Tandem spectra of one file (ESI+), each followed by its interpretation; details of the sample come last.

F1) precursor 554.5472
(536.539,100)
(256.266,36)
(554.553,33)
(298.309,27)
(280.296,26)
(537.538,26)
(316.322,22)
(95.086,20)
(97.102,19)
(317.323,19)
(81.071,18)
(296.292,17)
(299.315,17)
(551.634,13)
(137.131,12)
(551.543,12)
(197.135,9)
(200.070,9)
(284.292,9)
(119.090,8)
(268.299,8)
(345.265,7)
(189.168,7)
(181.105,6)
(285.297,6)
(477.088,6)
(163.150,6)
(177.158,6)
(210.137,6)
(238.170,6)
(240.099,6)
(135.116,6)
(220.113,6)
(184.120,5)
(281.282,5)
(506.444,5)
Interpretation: Losses from the precursor: H2O to 536.539. By mass alone: 97.102 C7H13+, 95.086 C7H11+, 81.071 C6H9+. No formula scored well. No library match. Retention time: 575 s.

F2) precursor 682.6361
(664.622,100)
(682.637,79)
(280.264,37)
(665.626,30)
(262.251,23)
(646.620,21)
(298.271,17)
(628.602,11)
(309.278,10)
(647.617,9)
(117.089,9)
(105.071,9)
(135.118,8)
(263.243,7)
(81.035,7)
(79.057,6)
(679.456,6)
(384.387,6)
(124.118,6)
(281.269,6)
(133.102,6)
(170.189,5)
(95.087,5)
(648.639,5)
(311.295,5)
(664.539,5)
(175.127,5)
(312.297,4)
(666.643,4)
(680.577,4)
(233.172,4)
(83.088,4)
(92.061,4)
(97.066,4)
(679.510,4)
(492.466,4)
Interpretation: Ion formula C42H84NO5+; adduct and structure open. Retention time: 556 s.

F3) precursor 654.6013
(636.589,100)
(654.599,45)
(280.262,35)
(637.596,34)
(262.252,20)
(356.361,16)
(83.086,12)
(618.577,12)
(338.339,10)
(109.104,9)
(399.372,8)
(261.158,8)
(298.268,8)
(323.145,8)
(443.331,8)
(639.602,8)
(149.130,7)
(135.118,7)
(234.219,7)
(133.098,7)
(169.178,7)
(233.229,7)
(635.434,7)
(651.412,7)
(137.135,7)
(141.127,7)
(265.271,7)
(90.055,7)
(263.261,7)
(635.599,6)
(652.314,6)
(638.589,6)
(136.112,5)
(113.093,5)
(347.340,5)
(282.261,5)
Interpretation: Ion formula C40H80NO5+; adduct and structure open. A better scan would help confirm this. Retention time: 596 s.

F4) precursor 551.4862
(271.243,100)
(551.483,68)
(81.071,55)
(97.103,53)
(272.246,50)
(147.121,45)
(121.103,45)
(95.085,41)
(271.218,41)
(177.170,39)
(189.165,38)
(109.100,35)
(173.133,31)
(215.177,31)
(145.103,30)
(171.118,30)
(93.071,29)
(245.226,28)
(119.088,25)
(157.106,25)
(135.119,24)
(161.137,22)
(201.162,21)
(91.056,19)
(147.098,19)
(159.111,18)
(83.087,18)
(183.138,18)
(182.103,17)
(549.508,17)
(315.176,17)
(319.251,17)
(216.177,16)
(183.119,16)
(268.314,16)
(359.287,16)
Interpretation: By mass alone: 173.133 C13H17+, 171.118 C13H15+, 95.085 C7H11+, 81.071 C6H9+. No formula scored well. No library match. Retention time: 553 s.

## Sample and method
Sample origin: Homo sapiens
Instrument: maXis
Extract: 90% ethanol
Material: feces (swab extract)
Dataset: AMG 500 09202016
